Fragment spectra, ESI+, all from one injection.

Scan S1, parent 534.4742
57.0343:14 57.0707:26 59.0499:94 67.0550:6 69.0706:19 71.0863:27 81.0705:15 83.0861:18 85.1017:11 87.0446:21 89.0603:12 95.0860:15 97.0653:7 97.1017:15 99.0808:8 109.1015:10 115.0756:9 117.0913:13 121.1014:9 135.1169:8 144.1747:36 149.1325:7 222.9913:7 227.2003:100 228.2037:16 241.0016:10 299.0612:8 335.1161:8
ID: Low-mass fragments fit 149.1325 C11H17+, 144.1747 C9H22N+, 135.1169 C10H15+, 121.1014 C9H13+, 117.0913 C6H13O2+, 115.0756 C6H11O2+, 109.1015 C8H13+, 99.0808 C6H11O+, 97.1017 C7H13+, 97.0653 C6H9O+, 95.0860 C7H11+, 89.0603 C4H9O2+, 87.0446 C4H7O2+, 85.1017 C6H13+, 83.0861 C6H11+, 81.0705 C6H9+, 71.0863 C5H11+, 69.0706 C5H9+, 67.0550 C5H7+, 59.0499 C3H7O+, 57.0707 C4H9+, 57.0343 C3H5O+. tR 45.8 min.

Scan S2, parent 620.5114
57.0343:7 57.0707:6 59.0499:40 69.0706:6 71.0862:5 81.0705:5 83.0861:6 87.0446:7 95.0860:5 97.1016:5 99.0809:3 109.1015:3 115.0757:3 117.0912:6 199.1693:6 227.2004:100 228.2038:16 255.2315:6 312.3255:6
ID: Low-mass fragments fit 117.0912 C6H13O2+, 97.1016 C7H13+, 95.0860 C7H11+, 87.0446 C4H7O2+, 83.0861 C6H11+, 71.0862 C5H11+, 69.0706 C5H9+, 59.0499 C3H7O+, 57.0707 C4H9+, 57.0343 C3H5O+. tR 45.8 min.

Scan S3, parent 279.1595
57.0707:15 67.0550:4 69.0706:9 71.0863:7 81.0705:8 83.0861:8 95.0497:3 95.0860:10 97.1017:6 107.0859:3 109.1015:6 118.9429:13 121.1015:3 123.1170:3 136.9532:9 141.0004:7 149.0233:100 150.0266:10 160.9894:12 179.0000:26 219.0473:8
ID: Low-mass fragments fit 109.1015 C8H13+, 97.1017 C7H13+, 95.0860 C7H11+, 83.0861 C6H11+, 81.0705 C6H9+, 71.0863 C5H11+, 69.0706 C5H9+, 57.0707 C4H9+. tR 45.8 min.

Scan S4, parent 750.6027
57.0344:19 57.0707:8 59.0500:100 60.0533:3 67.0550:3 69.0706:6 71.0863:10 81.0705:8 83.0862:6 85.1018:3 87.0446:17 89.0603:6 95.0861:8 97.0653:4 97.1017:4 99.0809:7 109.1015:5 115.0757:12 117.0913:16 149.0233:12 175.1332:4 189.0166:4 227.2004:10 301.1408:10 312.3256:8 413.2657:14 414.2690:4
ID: Low-mass fragments fit 117.0913 C6H13O2+, 115.0757 C6H11O2+, 99.0809 C6H11O+, 95.0861 C7H11+, 89.0603 C4H9O2+, 87.0446 C4H7O2+, 83.0862 C6H11+, 81.0705 C6H9+, 71.0863 C5H11+, 69.0706 C5H9+, 59.0500 C3H7O+. tR 45.8 min.

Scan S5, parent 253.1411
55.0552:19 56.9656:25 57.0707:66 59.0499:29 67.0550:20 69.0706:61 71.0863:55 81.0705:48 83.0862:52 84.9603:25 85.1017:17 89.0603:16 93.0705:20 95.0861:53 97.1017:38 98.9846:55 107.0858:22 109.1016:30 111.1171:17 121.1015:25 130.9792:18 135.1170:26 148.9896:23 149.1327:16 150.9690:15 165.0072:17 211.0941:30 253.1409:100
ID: Low-mass fragments fit 111.1171 C8H15+, 109.1016 C8H13+, 97.1017 C7H13+, 95.0861 C7H11+, 89.0603 C4H9O2+, 85.1017 C6H13+, 83.0862 C6H11+, 81.0705 C6H9+, 71.0863 C5H11+, 69.0706 C5H9+, 67.0550 C5H7+, 59.0499 C3H7O+, 57.0707 C4H9+. tR 45.8 min.

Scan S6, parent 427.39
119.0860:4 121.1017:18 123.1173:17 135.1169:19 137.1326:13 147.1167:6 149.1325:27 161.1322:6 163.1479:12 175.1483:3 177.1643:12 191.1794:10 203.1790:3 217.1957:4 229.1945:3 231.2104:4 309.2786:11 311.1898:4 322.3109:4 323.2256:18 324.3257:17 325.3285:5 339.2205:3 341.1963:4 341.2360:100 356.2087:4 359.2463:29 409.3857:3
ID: Low-mass fragments fit 149.1325 C11H17+, 137.1326 C10H17+, 135.1169 C10H15+, 123.1173 C9H15+, 121.1017 C9H13+. tR 45.8 min.

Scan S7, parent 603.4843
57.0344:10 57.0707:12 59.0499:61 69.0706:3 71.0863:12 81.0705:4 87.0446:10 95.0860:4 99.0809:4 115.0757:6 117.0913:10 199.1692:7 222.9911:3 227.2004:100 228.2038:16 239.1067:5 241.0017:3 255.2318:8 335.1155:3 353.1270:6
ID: Low-mass fragments fit 117.0913 C6H13O2+, 115.0757 C6H11O2+, 87.0446 C4H7O2+, 71.0863 C5H11+, 59.0499 C3H7O+, 57.0707 C4H9+. tR 45.8 min.

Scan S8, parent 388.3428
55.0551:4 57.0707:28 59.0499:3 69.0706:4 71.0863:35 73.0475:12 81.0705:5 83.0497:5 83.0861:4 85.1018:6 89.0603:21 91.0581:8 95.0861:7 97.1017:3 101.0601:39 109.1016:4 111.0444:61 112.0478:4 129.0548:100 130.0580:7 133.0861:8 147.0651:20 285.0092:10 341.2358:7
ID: Low-mass fragments fit 129.0548 C6H9O3+, 111.0444 C6H7O2+, 101.0601 C5H9O2+, 95.0861 C7H11+, 89.0603 C4H9O2+, 85.1018 C6H13+, 81.0705 C6H9+, 71.0863 C5H11+, 57.0707 C4H9+. tR 45.9 min.

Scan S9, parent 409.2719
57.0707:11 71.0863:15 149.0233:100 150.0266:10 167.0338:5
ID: Low-mass fragments fit 71.0863 C5H11+, 57.0707 C4H9+. tR 45.9 min.

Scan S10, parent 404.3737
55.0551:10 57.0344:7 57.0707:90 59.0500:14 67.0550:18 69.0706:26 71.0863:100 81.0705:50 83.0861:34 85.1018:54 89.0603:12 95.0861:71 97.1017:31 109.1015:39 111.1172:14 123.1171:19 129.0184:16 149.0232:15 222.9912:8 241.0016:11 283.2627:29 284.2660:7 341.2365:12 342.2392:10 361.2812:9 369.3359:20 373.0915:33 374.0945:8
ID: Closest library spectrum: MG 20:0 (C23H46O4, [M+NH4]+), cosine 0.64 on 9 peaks; too weak to name it. Low-mass fragments fit 123.1171 C9H15+, 111.1172 C8H15+, 109.1015 C8H13+, 97.1017 C7H13+, 95.0861 C7H11+, 89.0603 C4H9O2+, 85.1018 C6H13+, 83.0861 C6H11+, 81.0705 C6H9+, 71.0863 C5H11+, 69.0706 C5H9+, 67.0550 C5H7+, 59.0500 C3H7O+, 57.0707 C4H9+. tR 45.9 min.

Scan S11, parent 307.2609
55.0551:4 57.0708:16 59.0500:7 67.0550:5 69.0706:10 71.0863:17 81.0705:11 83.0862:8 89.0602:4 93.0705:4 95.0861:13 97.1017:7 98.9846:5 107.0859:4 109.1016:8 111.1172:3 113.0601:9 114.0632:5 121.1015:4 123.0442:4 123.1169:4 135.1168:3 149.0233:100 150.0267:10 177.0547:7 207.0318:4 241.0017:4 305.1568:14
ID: Low-mass fragments fit 97.1017 C7H13+, 95.0861 C7H11+, 83.0862 C6H11+, 81.0705 C6H9+, 71.0863 C5H11+, 69.0706 C5H9+, 67.0550 C5H7+, 59.0500 C3H7O+. tR 45.9 min.

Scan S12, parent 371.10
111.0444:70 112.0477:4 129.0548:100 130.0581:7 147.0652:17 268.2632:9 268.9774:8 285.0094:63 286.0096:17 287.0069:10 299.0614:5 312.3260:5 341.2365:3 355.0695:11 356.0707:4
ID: Low-mass fragments fit 129.0548 C6H9O3+, 111.0444 C6H7O2+. tR 45.9 min.

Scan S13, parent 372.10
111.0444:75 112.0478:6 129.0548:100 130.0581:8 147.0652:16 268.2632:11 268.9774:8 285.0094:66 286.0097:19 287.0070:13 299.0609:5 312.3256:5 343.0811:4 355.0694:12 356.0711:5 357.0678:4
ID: Low-mass fragments fit 129.0548 C6H9O3+, 111.0444 C6H7O2+. tR 45.9 min.

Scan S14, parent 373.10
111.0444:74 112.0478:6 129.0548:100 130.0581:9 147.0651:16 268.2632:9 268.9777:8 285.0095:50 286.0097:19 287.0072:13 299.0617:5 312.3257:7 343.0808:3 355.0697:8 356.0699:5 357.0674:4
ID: Probably not a sample metabolite as such: magnesium adduct ion, MgC18H18N2O4Na+. tR 45.9 min.

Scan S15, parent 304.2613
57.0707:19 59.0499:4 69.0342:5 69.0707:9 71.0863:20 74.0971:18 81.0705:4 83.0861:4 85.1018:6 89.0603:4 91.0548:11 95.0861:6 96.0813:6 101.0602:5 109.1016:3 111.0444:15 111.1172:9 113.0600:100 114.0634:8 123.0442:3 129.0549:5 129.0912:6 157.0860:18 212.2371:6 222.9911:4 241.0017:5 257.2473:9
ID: Low-mass fragments fit 129.0912 C7H13O2+, 111.1172 C8H15+, 101.0602 C5H9O2+, 96.0813 C6H10N+, 95.0861 C7H11+, 91.0548 C7H7+, 85.1018 C6H13+, 74.0971 C4H12N+, 71.0863 C5H11+, 69.0707 C5H9+, 57.0707 C4H9+. tR 45.9 min.

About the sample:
Organism or sample type: Theonella swinhoei
MS platform: Q Exactive
Preparation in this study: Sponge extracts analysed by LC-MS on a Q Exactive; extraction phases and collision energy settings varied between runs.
Data set: Theonella swinhoei (white chemotype)
MassIVE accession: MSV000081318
